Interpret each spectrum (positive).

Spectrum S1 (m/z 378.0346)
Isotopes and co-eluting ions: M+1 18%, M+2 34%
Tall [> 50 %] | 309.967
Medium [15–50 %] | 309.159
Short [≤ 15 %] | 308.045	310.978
Reads as inorganic or metal-containing ion. This scan alone may not settle the call. Retention 37.2 min. CE 35.

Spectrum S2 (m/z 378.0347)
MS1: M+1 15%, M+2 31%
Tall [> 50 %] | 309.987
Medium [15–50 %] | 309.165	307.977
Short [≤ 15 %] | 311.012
Reads as inorganic or metal-containing ion. Retention 37.2 min. CE 35.

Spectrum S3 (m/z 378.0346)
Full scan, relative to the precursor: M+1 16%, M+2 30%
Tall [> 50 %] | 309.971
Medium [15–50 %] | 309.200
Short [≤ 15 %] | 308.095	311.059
Reads as inorganic or metal-containing ion. Retention 37.2 min. CE 35.

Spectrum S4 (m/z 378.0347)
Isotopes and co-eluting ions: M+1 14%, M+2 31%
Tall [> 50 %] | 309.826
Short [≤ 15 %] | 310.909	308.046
Reads as inorganic or metal-containing ion. This scan alone may not settle the call. Retention 37.3 min. CE 35.

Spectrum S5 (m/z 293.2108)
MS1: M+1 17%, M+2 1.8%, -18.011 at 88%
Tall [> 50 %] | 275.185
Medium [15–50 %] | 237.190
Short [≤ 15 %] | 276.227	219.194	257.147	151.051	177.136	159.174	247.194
Ion formula C18H29O3+; adduct and structure open. This ion alone may not settle the call. Some main peaks are unassigned, so the spectrum may be mixed. Retention 37.3 min. CE 35.

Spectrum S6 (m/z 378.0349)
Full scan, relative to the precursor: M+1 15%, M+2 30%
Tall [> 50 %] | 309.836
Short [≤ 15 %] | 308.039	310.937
Reads as inorganic or metal-containing ion. This scan alone may not settle the call. Retention 37.3 min. CE 35.

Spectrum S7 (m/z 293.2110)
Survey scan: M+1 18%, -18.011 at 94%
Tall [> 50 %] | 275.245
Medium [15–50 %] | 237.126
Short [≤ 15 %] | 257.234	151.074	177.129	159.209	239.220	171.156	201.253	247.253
Ion formula C18H29O3+; adduct and structure open. This ion alone may not settle the call. Some main peaks are unassigned, so the spectrum may be mixed. Retention 37.3 min. CE 35.

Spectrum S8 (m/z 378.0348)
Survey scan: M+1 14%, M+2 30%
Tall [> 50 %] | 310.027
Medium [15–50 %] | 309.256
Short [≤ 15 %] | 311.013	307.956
Reads as inorganic or metal-containing ion. This scan alone may not settle the call. Retention 37.3 min. CE 35.

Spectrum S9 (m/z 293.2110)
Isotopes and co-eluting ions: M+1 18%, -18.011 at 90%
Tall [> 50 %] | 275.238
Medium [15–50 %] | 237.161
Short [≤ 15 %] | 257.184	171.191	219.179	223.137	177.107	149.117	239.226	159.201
Ion formula C18H29O3+; adduct and structure open. This ion alone may not settle the call. Some main peaks are unassigned, so the spectrum may be mixed. Retention 37.3 min. CE 35.

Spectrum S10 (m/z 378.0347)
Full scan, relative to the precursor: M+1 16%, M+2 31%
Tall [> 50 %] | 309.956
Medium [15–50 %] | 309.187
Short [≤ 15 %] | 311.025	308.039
Reads as inorganic or metal-containing ion. This scan alone may not settle the call. Retention 37.3 min. CE 35.

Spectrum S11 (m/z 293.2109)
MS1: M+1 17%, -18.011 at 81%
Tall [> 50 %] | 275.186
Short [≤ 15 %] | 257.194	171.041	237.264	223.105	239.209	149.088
Ion formula C18H29O3+; adduct and structure open. This ion alone may not settle the call. Some main peaks are unassigned, so the spectrum may be mixed. Retention 37.4 min. CE 35.

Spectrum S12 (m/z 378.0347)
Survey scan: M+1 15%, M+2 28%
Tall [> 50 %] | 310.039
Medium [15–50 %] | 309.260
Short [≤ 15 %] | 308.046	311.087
Reads as inorganic or metal-containing ion. This scan alone may not settle the call. Retention 37.4 min. CE 35.

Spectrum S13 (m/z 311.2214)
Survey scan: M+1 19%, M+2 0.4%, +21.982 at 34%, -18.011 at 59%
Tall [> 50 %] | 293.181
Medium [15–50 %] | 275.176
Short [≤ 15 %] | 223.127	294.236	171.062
Ion formula C18H31O4+; adduct and structure open. This scan alone may not settle the call. Some main peaks are unassigned, so the spectrum may be mixed. Retention 37.4 min. CE 35.

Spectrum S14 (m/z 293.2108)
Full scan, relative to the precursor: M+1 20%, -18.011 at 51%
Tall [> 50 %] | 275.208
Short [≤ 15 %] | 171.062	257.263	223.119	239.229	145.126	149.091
Ion formula C18H29O3+; adduct and structure open. This ion alone may not settle the call. Some main peaks are unassigned, so the spectrum may be mixed. Retention 37.4 min. CE 35.

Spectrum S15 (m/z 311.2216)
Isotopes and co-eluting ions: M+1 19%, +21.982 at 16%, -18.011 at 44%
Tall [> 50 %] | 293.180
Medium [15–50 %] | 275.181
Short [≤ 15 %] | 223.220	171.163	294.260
Ion formula C18H31O4+; adduct and structure open. This scan alone may not settle the call. Some main peaks are unassigned, so the spectrum may be mixed. Retention 37.4 min. CE 35.

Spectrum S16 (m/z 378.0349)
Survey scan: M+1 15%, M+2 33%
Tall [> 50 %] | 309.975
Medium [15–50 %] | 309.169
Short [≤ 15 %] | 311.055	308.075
Reads as inorganic or metal-containing ion. This scan alone may not settle the call. Retention 37.4 min. CE 35.

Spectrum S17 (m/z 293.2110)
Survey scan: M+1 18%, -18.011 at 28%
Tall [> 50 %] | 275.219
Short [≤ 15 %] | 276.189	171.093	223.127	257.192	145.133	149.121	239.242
Ion formula C18H29O3+; adduct and structure open. This ion alone may not settle the call. Some main peaks are unassigned, so the spectrum may be mixed. Retention 37.4 min. CE 35.

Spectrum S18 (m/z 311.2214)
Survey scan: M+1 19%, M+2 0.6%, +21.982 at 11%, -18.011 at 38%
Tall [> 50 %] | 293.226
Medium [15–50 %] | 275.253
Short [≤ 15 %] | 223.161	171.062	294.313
Ion formula C18H31O4+; adduct and structure open. This scan alone may not settle the call. Some main peaks are unassigned, so the spectrum may be mixed. Retention 37.4 min. CE 35.

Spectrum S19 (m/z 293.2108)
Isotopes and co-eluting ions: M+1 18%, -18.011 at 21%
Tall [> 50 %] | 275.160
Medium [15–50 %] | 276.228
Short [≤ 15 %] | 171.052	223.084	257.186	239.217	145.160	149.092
Ion formula C18H29O3+; adduct and structure open. This ion alone may not settle the call. Some main peaks are unassigned, so the spectrum may be mixed. Retention 37.4 min. CE 35.

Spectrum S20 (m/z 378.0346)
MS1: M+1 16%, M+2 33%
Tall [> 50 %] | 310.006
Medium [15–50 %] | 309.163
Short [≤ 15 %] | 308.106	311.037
Reads as inorganic or metal-containing ion. This scan alone may not settle the call. Retention 37.4 min. CE 35.

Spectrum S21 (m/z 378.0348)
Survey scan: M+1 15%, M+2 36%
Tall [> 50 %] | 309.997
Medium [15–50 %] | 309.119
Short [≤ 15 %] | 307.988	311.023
Reads as inorganic or metal-containing ion. This scan alone may not settle the call. Retention 37.5 min. CE 35.

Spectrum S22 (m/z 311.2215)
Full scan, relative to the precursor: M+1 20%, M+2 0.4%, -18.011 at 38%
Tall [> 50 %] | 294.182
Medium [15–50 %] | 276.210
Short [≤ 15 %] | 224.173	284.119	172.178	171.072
Ion formula C18H31O4+; adduct and structure open. This scan alone may not settle the call. Retention 37.5 min. CE 35.

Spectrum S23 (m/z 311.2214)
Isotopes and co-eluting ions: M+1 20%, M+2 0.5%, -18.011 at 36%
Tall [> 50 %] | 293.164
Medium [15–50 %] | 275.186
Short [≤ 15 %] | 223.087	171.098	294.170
Ion formula C18H31O4+; adduct and structure open. This scan alone may not settle the call. Some main peaks are unassigned, so the spectrum may be mixed. Retention 37.5 min. CE 35.

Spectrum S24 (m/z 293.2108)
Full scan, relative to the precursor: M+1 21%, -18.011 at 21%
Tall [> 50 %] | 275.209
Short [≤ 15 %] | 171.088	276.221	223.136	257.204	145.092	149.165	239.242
Ion formula C18H29O3+; adduct and structure open. This ion alone may not settle the call. Some main peaks are unassigned, so the spectrum may be mixed. Retention 37.5 min. CE 35.

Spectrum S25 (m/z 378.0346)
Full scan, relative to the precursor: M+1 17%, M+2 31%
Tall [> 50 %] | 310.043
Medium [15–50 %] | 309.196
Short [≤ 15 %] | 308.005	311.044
Reads as inorganic or metal-containing ion. This scan alone may not settle the call. Retention 37.5 min. CE 35.

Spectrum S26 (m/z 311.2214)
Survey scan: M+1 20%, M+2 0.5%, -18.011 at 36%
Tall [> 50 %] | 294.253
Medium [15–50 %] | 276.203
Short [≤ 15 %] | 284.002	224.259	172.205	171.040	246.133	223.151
Ion formula C18H31O4+; adduct and structure open. This scan alone may not settle the call. Some main peaks are unassigned, so the spectrum may be mixed. Retention 37.5 min. CE 35.

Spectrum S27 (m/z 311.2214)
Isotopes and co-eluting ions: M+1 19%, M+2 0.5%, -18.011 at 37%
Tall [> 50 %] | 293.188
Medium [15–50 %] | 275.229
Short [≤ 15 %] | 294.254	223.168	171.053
Ion formula C18H31O4+; adduct and structure open. This scan alone may not settle the call. Some main peaks are unassigned, so the spectrum may be mixed. Retention 37.5 min. CE 35.

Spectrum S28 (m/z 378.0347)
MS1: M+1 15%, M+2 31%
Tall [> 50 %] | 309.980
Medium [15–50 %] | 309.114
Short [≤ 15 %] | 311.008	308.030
Reads as inorganic or metal-containing ion. This scan alone may not settle the call. Retention 37.5 min. CE 35.

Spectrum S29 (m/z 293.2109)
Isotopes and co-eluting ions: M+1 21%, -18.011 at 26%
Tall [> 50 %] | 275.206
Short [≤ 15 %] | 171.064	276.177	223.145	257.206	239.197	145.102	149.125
Ion formula C18H29O3+; adduct and structure open. This ion alone may not settle the call. Some main peaks are unassigned, so the spectrum may be mixed. Retention 37.5 min. CE 35.

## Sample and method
Listed for the study as a whole: Jatropha curcas, blank sample
Acquired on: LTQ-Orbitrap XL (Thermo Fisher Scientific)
This injection: tissue: fruit; organism: Jatropha curcas; dev stage: stage 1 (female flower-buds)
Study: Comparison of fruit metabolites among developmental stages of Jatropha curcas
